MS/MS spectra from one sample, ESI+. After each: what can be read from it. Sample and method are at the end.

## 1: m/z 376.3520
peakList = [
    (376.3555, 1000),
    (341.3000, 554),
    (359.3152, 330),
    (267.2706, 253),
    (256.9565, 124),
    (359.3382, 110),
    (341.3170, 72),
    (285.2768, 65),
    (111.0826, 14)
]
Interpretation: Tentative composition C23H47NNaO+. This ion alone may not settle the call. RT = 4.9 min

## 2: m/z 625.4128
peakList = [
    (326.3421, 1000, "C21H44NO+"),
    (300.3265, 844, "C19H42NO+"),
    (625.4155, 468, "C37H58N2O4P+ precursor"),
    (139.1224, 82, "C8H15N2+"),
    (301.3304, 43),
    (105.0694, 33)
]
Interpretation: Tentative composition C37H58N2O4P+. This ion alone may not settle the call. (p = 0.52). RT = 5.0 min

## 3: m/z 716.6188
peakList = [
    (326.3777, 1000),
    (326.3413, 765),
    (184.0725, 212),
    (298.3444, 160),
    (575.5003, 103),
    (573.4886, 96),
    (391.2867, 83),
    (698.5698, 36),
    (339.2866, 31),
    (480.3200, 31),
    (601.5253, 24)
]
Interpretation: Candidate ion formulas, none certain: C45H82NO5+ 0.56. The first would be C45H78O5 as [M+NH4]+. Assuming C45H82NO5+: assigned ions: 575.5003 C37H67O4+, 573.4886 C37H65O4+, 326.3777 C22H48N+, 326.3413 C21H44NO+. RT = 5.7 min

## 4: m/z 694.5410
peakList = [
    (551.5033, 1000, "C35H67O4+"),
    (579.5338, 268),
    (694.5400, 229, "C37H77NO8P+ precursor"),
    (677.5205, 50)
]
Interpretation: [M+NH4]+ of C37H73O8P; probably 1,2-dipalmitoyl-glycero-3-phosphoethanol, CCCCCCCCCCCCCCCC(=O)OCC(COP(=O)(O)OCC)OC(=O)CCCCCCCCCCCCCCC or a near isomer. Class: Glycerophospholipids. (p = 0.72). RT = 6.2 min.
Possible structures for C37H73O8P [M+NH4]+ (probability): 1,2-dipalmitoyl-glycero-3-phosphoethanol, CCCCCCCCCCCCCCCC(=O)OCC(COP(=O)(O)OCC)OC(=O)CCCCCCCCCCCCCCC, p=16% | something else, p=84%

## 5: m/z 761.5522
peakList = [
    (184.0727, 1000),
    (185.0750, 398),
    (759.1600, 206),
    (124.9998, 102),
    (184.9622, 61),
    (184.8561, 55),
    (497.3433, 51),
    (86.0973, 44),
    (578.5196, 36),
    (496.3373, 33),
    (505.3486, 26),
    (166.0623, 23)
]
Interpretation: Tentative composition C41H79NO9P+. RT = 6.7 min

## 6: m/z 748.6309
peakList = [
    (605.5486, 1000),
    (184.0727, 696, "C5H15NO4P+"),
    (586.5676, 179),
    (568.5589, 128),
    (705.4828, 87),
    (585.5646, 64),
    (385.2714, 60),
    (731.5581, 49),
    (607.5064, 31),
    (584.5684, 29),
    (566.5483, 22)
]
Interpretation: Tentative composition C41H87N3O6P+. (p = 0.72). RT = 6.8 min

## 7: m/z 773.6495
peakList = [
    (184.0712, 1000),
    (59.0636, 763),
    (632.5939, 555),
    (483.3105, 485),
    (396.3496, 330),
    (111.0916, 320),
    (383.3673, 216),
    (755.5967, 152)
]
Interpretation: Tentative composition C44H90N2O6P+. RT = 8.6 min

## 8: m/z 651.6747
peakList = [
    (633.6378, 1000),
    (264.2668, 200, "C18H34N+"),
    (265.2708, 158),
    (615.6219, 65),
    (564.6060, 49, "C38H78NO+ (loss of C4H9NO)"),
    (282.2791, 26)
]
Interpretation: Tentative composition C42H87N2O2+. This ion alone may not settle the call. (p = 0.72). RT = 9.0 min

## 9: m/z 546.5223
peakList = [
    (529.5005, 1000, "C36H65O2+ (loss of NH3)"),
    (529.3665, 478),
    (287.2367, 195, "C20H31O+"),
    (403.2425, 185),
    (247.2054, 107, "C17H27O+"),
    (291.2312, 99, "C19H31O2+"),
    (529.3896, 97),
    (107.0882, 90),
    (133.0888, 89),
    (529.5463, 89),
    (335.2622, 71),
    (305.2476, 68, "C20H33O2+"),
    (287.2573, 66),
    (165.0902, 62, "C10H13O2+"),
    (203.1702, 55),
    (185.1287, 53),
    (227.1716, 29),
    (177.1206, 26),
    (121.0624, 21)
]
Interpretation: Likely formula C36H64O2 ([M+NH4]+, ion C36H68NO2+). A better scan would help confirm this. (p = 0.73). RT = 9.2 min.
Possible structures for C36H64O2 [M+NH4]+ (probability): hexadecyl (5Z,8Z,11Z,14Z)-icosa-5,8,11,14-tetraenoate, CCCCCC=CCC=CCC=CCC=CCCCC(=O)OCCCCCCCCCCCCCCCC, p=47% | something else, p=53%

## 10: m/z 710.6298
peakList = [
    (710.6285, 1000, "C43H84NO6+ precursor"),
    (409.3261, 314),
    (605.5510, 273, "C39H73O4+"),
    (411.3458, 245, "C25H47O4+"),
    (437.3681, 88),
    (577.5162, 72, "C37H69O4+"),
    (692.6880, 24),
    (523.4606, 19),
    (265.2492, 17),
    (693.5914, 14),
    (495.4386, 8),
    (549.4645, 8)
]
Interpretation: The ion is C43H84NO6+. Class: Glycerolipids. (p = 1.00). RT = 9.3 min

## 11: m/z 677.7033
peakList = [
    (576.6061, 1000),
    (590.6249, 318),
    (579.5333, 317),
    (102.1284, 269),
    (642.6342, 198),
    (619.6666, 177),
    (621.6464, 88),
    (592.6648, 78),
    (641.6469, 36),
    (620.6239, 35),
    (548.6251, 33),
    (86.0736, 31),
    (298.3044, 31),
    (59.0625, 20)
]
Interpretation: Likely inorganic or metal-containing ion. (p = 0.80). RT = 9.7 min

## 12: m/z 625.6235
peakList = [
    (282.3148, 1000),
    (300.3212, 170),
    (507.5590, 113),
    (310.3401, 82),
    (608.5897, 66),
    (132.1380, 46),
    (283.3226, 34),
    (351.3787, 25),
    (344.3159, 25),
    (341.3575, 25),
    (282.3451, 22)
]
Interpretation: Candidate ion formulas, none certain: C39H81N2O3+ 0.66. The first would be C39H80N2O3 as [M+H]+. Assuming C39H81N2O3+: main product ions: 507.5590 C34H71N2+, 282.3148 C19H40N+, 132.1380 C7H18NO+. RT = 9.8 min

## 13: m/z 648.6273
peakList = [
    (648.6279, 1000, "C42H82NO3+ precursor"),
    (264.2670, 220, "C18H34N+"),
    (630.6158, 190, "C42H80NO2+ (loss of H2O)"),
    (618.6161, 83, "C41H80NO2+ (loss of CH2O)"),
    (252.2698, 50, "C17H34N+"),
    (282.2729, 16),
    (384.3858, 13),
    (630.6832, 12),
    (282.2888, 11),
    (620.6870, 9),
    (509.5949, 8),
    (509.5772, 7),
    (262.2701, 7),
    (280.2595, 6),
    (620.6650, 6),
    (508.5747, 5)
]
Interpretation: Likely formula C42H81NO3 ([M+H]+, ion C42H82NO3+). A better scan would help confirm this. (p = 0.86). RT = 10.0 min

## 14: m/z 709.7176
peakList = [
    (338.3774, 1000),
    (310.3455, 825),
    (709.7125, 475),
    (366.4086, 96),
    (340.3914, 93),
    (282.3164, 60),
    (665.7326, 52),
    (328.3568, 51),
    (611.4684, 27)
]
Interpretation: Candidate ion formulas, none certain: C45H93N2O3+ 0.44. RT = 10.6 min

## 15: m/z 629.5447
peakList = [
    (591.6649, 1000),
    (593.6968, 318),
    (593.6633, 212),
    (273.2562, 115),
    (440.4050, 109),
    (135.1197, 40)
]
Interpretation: Likely inorganic or metal-containing ion. (p = 0.65). RT = 10.7 min

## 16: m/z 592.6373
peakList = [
    (575.6085, 1000, "C40H79O+ (loss of NH3)"),
    (298.3106, 108, "C19H40NO+"),
    (573.7709, 69),
    (95.0908, 56),
    (326.3466, 52)
]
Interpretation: Tentative composition C40H82NO+. (p = 0.72). RT = 10.7 min.
Possible structures for C40H81NO [M+H]+ (probability): tetracontanamide, CCCCCCCCCCCCCCCCCCCCCCCCCCCCCCCCCCCCCCCC(N)=O, p=33% | something else, p=67%

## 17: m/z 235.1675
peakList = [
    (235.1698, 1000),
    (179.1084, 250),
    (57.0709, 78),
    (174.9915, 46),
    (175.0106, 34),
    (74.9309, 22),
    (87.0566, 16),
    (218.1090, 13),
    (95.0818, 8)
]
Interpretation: Tentative composition C15H23O2+. The call may need more than this one scan. RT = 11.5 min

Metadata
Source: Mus musculus
Sample: strain: C57BL/6; material: dorsal root ganglia; time: 16 weeks of age; treatment: high-fat diet
Data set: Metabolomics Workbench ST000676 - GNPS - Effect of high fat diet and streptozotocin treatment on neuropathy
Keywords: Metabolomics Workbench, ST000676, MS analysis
